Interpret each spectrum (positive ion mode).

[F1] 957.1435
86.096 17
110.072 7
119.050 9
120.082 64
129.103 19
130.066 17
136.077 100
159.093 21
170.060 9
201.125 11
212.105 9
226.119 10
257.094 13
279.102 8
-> Fragments with one fitting formula: 130.066 C9H8N+, 120.082 C8H10N+, 86.096 C5H12N+. Often a marker: 130.066 (indole methylene), 120.082 (phenylalanine immonium), 86.096 (leucine or isoleucine immonium); isomers are possible. It comes off at 303 s.

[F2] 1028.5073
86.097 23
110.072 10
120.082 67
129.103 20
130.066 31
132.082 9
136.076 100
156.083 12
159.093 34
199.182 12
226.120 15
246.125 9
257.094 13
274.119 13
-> Fragments with one fitting formula: 132.082 C9H10N+, 130.066 C9H8N+, 120.082 C8H10N+, 86.097 C5H12N+. Often a marker: 130.066 (indole methylene), 120.082 (phenylalanine immonium), 86.097 (leucine or isoleucine immonium); isomers are possible. It comes off at 308 s.

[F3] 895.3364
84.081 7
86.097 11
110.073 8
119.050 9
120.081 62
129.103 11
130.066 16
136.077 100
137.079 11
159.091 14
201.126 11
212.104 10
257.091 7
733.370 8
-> Fragments with one fitting formula: 130.066 C9H8N+, 86.097 C5H12N+, 84.081 C5H10N+. Often a marker: 130.066 (indole methylene); isomers are possible. It comes off at 311 s.

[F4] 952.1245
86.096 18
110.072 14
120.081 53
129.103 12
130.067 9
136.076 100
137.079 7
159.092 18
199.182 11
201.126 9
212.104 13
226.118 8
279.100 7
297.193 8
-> Fragments with one fitting formula: 86.096 C5H12N+. Often a marker: 86.096 (leucine or isoleucine immonium); isomers are possible. It comes off at 315 s.

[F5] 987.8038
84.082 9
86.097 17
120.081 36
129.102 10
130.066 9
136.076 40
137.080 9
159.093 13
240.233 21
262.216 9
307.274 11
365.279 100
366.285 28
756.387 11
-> Fragments with one fitting formula: 86.097 C5H12N+, 84.082 C5H10N+. Often a marker: 86.097 (leucine or isoleucine immonium); isomers are possible. It comes off at 317 s.

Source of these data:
Species: Homo sapiens
Instrument: maXis
Study design: Saliva from ten healthy volunteers was collected at nine time points over a day, with some time points taken before and after tooth brushing. The study profiles saliva metabolite variation over time and with brushing.
Method: Vials
Extract: methanol
Material: saliva
Time: time point 1
Data set: SEED - Saliva Metabolomics
